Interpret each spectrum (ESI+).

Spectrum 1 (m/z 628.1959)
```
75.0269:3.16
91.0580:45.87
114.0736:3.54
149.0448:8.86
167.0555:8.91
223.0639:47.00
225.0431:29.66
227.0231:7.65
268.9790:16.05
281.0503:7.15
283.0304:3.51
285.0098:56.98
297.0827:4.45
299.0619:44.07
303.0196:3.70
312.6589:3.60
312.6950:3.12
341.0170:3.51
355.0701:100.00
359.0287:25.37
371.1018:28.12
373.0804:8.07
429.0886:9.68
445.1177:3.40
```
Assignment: Likely siloxane background ion. (p = 0.95). RT 519 s.

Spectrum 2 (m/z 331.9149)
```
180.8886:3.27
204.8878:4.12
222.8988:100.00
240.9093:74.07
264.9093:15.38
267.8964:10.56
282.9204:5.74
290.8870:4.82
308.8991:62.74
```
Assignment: Likely inorganic or metal-containing ion. (p = 0.80). RT 20 s.

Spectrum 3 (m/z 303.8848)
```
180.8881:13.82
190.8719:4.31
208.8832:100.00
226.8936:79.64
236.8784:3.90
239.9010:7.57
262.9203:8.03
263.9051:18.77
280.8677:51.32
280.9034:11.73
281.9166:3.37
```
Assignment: Likely inorganic or metal-containing ion. (p = 0.80). RT 19 s.

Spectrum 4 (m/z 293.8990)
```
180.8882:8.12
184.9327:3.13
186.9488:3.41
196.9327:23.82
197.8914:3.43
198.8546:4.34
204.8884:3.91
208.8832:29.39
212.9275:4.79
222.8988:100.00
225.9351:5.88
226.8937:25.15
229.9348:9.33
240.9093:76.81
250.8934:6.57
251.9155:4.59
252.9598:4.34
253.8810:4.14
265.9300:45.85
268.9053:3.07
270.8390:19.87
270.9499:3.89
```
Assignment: Likely inorganic or metal-containing ion. (p = 0.80). RT 20 s.

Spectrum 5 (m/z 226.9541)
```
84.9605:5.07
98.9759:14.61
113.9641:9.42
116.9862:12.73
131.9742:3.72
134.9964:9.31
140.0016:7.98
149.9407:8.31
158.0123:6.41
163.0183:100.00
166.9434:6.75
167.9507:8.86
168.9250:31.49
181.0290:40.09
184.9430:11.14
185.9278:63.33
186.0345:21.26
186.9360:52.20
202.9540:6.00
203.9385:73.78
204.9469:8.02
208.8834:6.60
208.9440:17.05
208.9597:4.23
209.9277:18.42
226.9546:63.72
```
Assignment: Likely inorganic or metal-containing ion. (p = 0.80). RT 19 s.

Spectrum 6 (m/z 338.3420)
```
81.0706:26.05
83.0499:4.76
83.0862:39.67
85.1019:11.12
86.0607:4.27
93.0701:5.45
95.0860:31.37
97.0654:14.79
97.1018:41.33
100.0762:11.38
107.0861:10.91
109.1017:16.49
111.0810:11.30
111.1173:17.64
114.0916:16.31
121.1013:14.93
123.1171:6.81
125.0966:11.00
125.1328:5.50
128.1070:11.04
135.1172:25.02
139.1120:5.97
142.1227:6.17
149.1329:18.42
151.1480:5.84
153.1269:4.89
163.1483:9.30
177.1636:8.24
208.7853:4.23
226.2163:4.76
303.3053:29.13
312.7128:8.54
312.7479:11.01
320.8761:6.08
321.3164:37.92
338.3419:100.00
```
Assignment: Likely formula C22H43NO ([M+H]+, ion C22H44NO+). Class: Fatty Acyls. (p = 0.97). RT 527 s.
Fragment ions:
  338.3419: C22H44NO+ precursor
  321.3164: C22H41O+ loss of NH3
  303.3053: C22H39+ loss of H2O + NH3
  226.2163: C14H28NO+
  177.1636: C13H21+
  163.1483: C12H19+
  151.1480: C11H19+
  149.1329: C11H17+
  142.1227: C8H16NO+
  139.1120: C9H15O+
  135.1172: C10H15+
  128.1070: C7H14NO+
  125.1328: C9H17+
  125.0966: C8H13O+
  123.1171: C9H15+
  121.1013: C9H13+
  114.0916: C6H12NO+
  111.1173: C8H15+
  111.0810: C7H11O+
  109.1017: C8H13+
  107.0861: C8H11+
  100.0762: C5H10NO+
  97.1018: C7H13+
  97.0654: C6H9O+
  95.0860: C7H11+
  93.0701: C7H9+
  86.0607: C4H8NO+
  85.1019: C6H13+
  83.0862: C6H11+
  83.0499: C5H7O+
  81.0706: C6H9+

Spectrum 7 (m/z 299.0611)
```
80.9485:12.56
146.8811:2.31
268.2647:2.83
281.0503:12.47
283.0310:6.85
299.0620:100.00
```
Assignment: Likely siloxane background ion. (p = 0.95). RT 477 s.

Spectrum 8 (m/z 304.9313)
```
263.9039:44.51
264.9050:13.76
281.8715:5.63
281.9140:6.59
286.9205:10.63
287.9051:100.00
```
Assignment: Likely inorganic or metal-containing ion. (p = 0.80). RT 21 s.

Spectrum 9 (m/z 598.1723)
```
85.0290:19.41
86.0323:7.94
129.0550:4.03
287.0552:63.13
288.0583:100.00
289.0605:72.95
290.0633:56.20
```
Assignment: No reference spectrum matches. Tentative formulas, best first: C33H28NO10+ 0.48. Small ions: 85.0290 C4H5O2+. RT 245 s.

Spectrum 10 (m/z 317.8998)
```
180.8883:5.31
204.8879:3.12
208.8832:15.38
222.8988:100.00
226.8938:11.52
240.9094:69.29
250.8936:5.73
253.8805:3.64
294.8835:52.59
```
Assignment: Likely inorganic or metal-containing ion. (p = 0.80). RT 19 s.

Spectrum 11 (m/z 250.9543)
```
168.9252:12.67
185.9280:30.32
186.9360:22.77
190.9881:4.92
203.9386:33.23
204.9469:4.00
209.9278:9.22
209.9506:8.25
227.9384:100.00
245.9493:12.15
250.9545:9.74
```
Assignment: Likely inorganic or metal-containing ion. (p = 0.80). RT 20 s.

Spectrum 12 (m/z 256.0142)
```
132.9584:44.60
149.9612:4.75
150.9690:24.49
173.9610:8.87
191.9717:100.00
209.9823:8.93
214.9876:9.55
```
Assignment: Likely inorganic or metal-containing ion. (p = 0.80). RT 20 s.

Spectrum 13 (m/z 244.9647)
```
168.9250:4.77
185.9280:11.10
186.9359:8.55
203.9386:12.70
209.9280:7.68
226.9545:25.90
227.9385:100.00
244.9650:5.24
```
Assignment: Likely inorganic or metal-containing ion. (p = 0.80). RT 21 s.

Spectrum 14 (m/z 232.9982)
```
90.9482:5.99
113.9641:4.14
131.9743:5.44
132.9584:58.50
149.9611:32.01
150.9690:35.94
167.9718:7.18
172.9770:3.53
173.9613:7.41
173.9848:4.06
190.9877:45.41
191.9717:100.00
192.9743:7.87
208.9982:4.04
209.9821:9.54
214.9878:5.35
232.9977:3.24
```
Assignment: Likely inorganic or metal-containing ion. (p = 0.80). RT 19 s.

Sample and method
Source given for the study: Psychotria insularum
MS platform: Q Exactive
Preparation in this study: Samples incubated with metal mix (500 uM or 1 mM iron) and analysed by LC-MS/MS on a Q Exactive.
Treatment: metal mix with iron, 500 uM
Material: purified nicotiflorin
Dose: 500 uM
Dataset: 10142020 Fe binding compounds
Tags: psychotria insularum, leaf extract, iron-binding, flavonol glycosides
Repository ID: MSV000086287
